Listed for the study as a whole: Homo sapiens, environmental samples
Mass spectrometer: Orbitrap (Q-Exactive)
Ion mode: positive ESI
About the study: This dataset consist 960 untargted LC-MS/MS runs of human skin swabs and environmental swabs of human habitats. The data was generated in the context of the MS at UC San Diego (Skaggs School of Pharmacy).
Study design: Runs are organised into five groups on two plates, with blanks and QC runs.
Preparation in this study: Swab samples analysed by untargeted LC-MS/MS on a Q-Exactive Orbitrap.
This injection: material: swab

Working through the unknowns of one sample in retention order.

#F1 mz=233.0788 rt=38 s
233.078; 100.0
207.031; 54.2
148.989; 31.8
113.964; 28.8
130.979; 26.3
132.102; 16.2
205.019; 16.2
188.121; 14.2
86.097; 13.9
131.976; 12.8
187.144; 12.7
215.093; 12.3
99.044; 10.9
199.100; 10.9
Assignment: Fragments with one fitting formula: 99.044 C5H7O2+, 86.097 C5H12N+. Commonly read as 86.097 (leucine or isoleucine immonium), though other structures fit. No confident formula. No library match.

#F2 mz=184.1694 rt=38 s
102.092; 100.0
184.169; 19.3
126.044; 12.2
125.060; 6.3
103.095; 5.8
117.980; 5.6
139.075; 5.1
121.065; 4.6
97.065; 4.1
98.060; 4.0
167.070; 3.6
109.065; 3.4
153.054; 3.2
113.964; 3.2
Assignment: Likely formula C11H21NO ([M+H]+, ion C11H22NO+). (p = 0.75).
Peak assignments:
- 184.169: C11H22NO+ precursor
- 102.092: C5H12NO+
- 97.065: C6H9O+

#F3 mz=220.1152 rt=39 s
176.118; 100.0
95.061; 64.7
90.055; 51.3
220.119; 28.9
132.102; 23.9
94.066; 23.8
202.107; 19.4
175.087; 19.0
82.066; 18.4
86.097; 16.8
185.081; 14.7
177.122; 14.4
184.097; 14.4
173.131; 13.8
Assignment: Ion formula probably C9H18NO5+.

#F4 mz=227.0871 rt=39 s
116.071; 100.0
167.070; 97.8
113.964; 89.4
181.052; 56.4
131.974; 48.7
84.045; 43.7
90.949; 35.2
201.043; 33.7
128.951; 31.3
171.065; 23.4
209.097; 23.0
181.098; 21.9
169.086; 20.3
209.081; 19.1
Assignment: Fragments with one fitting formula: 84.045 C4H6NO+. Commonly read as 84.045 (glutamate or glutamine fragment), though other structures fit. No confident formula. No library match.

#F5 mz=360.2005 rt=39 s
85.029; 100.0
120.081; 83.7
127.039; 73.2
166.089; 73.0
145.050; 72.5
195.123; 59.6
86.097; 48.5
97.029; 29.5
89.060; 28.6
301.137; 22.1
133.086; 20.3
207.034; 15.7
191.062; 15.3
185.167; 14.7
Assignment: Ion formula probably C17H30NO7+. (p = 0.86).
Peak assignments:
- 195.123: C8H19O5+
- 145.050: C6H9O4+
- 133.086: C6H13O3+
- 127.039: C6H7O3+
- 97.029: C5H5O2+
- 89.060: C4H9O2+
- 85.029: C4H5O2+

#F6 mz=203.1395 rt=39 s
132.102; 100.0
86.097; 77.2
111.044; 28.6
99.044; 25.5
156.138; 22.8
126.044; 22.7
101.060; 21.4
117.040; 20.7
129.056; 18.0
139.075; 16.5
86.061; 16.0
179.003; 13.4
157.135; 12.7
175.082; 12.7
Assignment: Likely formula C9H18N2O3 ([M+H]+, ion C9H19N2O3+). Class: Carboxylic acids and derivatives. (p = 0.86).
Peak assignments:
- 139.075: C8H11O2+
- 132.102: C6H14NO2+
- 111.044: C6H7O2+
- 101.060: C5H9O2+
- 99.044: C5H7O2+
- 86.097: C5H12N+
Possible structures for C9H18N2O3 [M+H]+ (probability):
- 0.26 Ala-Leu, CC(C)CC(NC(=O)C(C)N)C(=O)O
- 0.09 Ala-Ile, CCC(C)C(NC(=O)C(C)N)C(=O)O
- 0.65 other

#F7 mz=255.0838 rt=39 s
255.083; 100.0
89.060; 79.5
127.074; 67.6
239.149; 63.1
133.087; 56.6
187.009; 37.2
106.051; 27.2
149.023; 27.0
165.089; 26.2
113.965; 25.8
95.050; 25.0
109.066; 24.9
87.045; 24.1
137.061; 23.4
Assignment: Ion formula probably C10H16NaO6+.

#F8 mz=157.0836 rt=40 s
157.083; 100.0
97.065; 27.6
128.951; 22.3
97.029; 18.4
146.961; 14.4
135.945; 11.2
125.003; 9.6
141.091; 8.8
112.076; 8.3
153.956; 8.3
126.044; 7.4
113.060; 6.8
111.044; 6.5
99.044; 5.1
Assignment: Ion formula probably C6H14NaO3+. The call may need more than this one scan.

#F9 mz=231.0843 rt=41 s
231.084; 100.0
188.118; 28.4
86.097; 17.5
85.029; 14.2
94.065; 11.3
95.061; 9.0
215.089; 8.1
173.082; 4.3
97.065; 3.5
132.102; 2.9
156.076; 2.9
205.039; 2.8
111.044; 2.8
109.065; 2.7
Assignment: Fragments with one fitting formula: 156.076 C6H10N3O2+, 95.061 C5H7N2+, 94.065 C6H8N+. No confident formula. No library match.

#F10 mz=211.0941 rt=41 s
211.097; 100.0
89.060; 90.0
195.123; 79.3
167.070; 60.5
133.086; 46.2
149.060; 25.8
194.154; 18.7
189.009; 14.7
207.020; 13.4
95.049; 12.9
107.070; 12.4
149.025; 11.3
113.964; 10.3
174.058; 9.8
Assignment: Fragments with one fitting formula: 133.086 C6H13O3+, 107.070 C4H11O3+, 89.060 C4H9O2+. Commonly read as 133.086 (polyethylene glycol unit), 89.060 (polyethylene glycol unit), though other structures fit. No confident formula. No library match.

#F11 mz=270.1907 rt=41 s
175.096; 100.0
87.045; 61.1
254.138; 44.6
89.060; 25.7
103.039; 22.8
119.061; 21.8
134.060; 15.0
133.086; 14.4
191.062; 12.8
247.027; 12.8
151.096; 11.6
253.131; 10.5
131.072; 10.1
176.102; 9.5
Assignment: Likely formula C11H24O6 ([M+NH4]+, ion C11H28NO6+). (p = 0.76).
Peak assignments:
- 175.096: C8H15O4+
- 151.096: C6H15O4+
- 133.086: C6H13O3+
- 103.039: C4H7O3+
- 89.060: C4H9O2+
- 87.045: C4H7O2+

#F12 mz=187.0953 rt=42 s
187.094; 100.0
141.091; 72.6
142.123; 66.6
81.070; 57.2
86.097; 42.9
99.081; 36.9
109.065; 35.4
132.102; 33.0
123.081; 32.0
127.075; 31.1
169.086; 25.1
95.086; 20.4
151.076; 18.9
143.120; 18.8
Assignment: Neutral losses: H2O to 169.086, CH2O2 to 141.091, C2H4O2 to 127.075, CH2O2 + H2O to 123.081. Fragments with one fitting formula: 127.075 C7H11O2+, 123.081 C8H11O+, 109.065 C7H9O+, 99.081 C6H11O+, 95.086 C7H11+, 81.070 C6H9+. No confident formula. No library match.

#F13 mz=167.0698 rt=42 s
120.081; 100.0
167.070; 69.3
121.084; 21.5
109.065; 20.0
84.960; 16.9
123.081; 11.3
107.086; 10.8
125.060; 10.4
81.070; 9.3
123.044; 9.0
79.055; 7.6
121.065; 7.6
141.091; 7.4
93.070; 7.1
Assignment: Neutral losses: C2H2O to 125.060, CO2 to 123.081. Fragments with one fitting formula: 125.060 C7H9O2+, 123.081 C8H11O+, 123.044 C7H7O2+, 121.065 C8H9O+, 109.065 C7H9O+, 107.086 C8H11+, 93.070 C7H9+, 81.070 C6H9+, 79.055 C6H7+. No confident formula. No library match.

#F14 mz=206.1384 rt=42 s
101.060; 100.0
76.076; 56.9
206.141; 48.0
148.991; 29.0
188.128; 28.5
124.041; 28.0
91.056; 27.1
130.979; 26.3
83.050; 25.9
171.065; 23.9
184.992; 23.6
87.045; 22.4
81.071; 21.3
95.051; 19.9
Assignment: Tentatively Dexpanthenol, CC(C)(CO)C(O)C(=O)NCCCO or a related isomer (C9H19NO4, [M+H]+).

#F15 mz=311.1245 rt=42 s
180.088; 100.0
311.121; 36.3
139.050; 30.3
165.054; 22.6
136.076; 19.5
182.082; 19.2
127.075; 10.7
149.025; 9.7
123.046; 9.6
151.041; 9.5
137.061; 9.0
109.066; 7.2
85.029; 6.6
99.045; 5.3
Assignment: Ion formula probably C14H19N2O6+. (p = 0.89).
Peak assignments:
- 311.121: C14H19N2O6+ precursor
- 182.082: C9H12NO3+
- 165.054: C9H9O3+
- 139.050: C6H7N2O2+
- 136.076: C8H10NO+
- 127.075: C7H11O2+
- 99.045: C5H7O2+
- 85.029: C4H5O2+

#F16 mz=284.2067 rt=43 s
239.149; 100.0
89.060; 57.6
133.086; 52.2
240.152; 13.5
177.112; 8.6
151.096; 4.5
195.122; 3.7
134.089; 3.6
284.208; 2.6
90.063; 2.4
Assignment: Tentatively 3,6,9,12,15-Pentaoxaheptadecan-1-ol, CCOCCOCCOCCOCCOCCO (C12H26O6, [M+NH4]+). Class: Organooxygen compounds. (p = 0.55).
Peak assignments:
- 284.208: C12H30NO6+ precursor
- 239.149: C10H23O6+
- 151.096: C6H15O4+
- 133.086: C6H13O3+
- 89.060: C4H9O2+
Possible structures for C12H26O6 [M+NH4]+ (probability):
- 0.55 3,6,9,12,15-Pentaoxaheptadecan-1-ol, CCOCCOCCOCCOCCOCCO
- 0.45 other

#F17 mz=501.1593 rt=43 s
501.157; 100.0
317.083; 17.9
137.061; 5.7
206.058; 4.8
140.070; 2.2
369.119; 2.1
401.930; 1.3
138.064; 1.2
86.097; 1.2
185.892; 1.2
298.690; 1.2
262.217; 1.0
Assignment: Ion formula probably C20H30NaO13+. A better scan would help confirm this. (p = 0.86).
Peak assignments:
- 501.157: C20H30NaO13+ precursor
- 369.119: C17H21O9+
- 317.083: C11H18NaO9+
- 206.058: C11H10O4+•
Possible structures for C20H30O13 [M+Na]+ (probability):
- 0.22 Kelampayoside A, COc1cc(OC2OC(COC3OCC(O)(CO)C3O)C(O)C(O)C2O)cc(OC)c1OC
- 0.78 other

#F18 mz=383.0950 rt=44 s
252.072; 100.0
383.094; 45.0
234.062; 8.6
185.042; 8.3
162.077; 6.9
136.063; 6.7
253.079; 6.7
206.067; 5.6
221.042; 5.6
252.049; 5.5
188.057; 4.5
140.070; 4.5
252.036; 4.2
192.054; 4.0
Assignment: Ion formula probably C15H20NaO10+. Much of the strong signal is not assigned to this ion.

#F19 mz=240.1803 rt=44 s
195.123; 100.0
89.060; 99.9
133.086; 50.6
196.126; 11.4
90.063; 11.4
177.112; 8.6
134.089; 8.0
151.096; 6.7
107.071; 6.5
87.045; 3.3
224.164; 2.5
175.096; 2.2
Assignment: [M+NH4]+ of C10H22O5, probably 3,6,9,12-Tetraoxatetradecan-1-ol, CCOCCOCCOCCOCCO. Class: Organooxygen compounds. (p = 0.73).
Peak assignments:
- 195.123: C8H19O5+
- 177.112: C8H17O4+
- 151.096: C6H15O4+ (*OCCOCCOCCO)
- 107.071: C4H11O3+ (*OCCOCCO)
- 89.060: C4H9O2+
Possible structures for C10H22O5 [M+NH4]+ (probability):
- 0.73 3,6,9,12-Tetraoxatetradecan-1-ol, CCOCCOCCOCCOCCO
- 0.27 other

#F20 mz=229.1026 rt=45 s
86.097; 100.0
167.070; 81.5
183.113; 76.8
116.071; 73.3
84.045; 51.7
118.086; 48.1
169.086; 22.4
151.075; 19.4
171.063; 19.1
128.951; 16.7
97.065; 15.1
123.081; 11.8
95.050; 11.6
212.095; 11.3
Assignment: Fragments with one fitting formula: 123.081 C8H11O+, 118.086 C5H12NO2+, 116.071 C5H10NO2+, 97.065 C6H9O+, 95.050 C6H7O+, 86.097 C5H12N+, 84.045 C4H6NO+. Commonly read as 86.097 (leucine or isoleucine immonium), 84.045 (glutamate or glutamine fragment), though other structures fit. No confident formula. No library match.

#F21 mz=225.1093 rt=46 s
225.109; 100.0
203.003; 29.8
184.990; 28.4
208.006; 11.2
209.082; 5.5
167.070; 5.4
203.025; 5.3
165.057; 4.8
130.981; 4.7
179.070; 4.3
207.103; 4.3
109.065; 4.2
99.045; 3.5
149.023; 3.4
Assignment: Ion formula probably C10H18NaO4+. A better scan would help confirm this.

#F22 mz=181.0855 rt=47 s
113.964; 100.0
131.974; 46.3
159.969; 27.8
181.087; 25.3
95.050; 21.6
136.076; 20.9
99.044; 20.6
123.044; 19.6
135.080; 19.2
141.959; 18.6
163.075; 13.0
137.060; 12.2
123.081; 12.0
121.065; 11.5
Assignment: Ion formula probably C10H13O3+.

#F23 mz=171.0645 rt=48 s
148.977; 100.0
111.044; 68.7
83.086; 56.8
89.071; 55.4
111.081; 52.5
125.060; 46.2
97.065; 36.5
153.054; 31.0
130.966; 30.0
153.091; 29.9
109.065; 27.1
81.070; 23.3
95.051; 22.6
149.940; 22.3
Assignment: Ion formula C8H11O4+; adduct and structure open. A better scan would help confirm this.

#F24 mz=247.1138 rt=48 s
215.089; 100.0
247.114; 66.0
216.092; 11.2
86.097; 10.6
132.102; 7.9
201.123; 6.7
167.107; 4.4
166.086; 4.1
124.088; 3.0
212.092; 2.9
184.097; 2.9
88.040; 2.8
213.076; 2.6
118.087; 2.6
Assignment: Neutral losses: CH4O to 215.089. No confident formula. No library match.

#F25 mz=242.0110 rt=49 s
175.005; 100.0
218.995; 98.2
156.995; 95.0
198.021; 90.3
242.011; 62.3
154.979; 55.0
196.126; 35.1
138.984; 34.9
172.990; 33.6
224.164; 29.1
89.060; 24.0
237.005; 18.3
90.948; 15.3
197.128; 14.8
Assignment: Reads as iron adduct ion (FeC8H12NO4+). (p = 0.80)

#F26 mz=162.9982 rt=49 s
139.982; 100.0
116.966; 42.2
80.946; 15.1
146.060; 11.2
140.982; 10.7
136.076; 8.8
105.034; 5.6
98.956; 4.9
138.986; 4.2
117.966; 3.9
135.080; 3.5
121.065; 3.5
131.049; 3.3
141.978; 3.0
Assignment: Likely inorganic or metal-containing ion. (p = 0.80)

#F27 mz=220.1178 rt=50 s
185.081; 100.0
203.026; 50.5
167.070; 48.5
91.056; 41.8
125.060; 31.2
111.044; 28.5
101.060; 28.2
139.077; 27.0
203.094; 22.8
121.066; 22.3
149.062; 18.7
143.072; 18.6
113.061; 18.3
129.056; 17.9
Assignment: Ion formula C9H18NO5+; adduct and structure open. A better scan would help confirm this.

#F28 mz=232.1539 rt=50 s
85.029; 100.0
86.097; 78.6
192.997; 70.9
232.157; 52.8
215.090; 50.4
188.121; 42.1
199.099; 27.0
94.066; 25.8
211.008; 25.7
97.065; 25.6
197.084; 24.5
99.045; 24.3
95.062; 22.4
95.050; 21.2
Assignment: Neutral losses: C6H10O4 to 86.097. Fragments with one fitting formula: 99.045 C5H7O2+, 97.065 C6H9O+, 86.097 C5H12N+, 85.029 C4H5O2+. Commonly read as 86.097 (leucine or isoleucine immonium), though other structures fit. No confident formula. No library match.

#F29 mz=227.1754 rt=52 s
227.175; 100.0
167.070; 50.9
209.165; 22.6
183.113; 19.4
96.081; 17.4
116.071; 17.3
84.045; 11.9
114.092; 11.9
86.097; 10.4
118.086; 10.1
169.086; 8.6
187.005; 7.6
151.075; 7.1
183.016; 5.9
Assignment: Ion formula C12H23N2O2+; adduct and structure open. A better scan would help confirm this. (p = 0.91).
Peak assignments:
- 227.175: C12H23N2O2+ precursor
- 209.165: C12H21N2O+
- 183.113: C9H15N2O2+
- 118.086: C5H12NO2+
- 116.071: C5H10NO2+
- 114.092: C6H12NO+
- 96.081: C6H10N+
- 86.097: C5H12N+
- 84.045: C4H6NO+
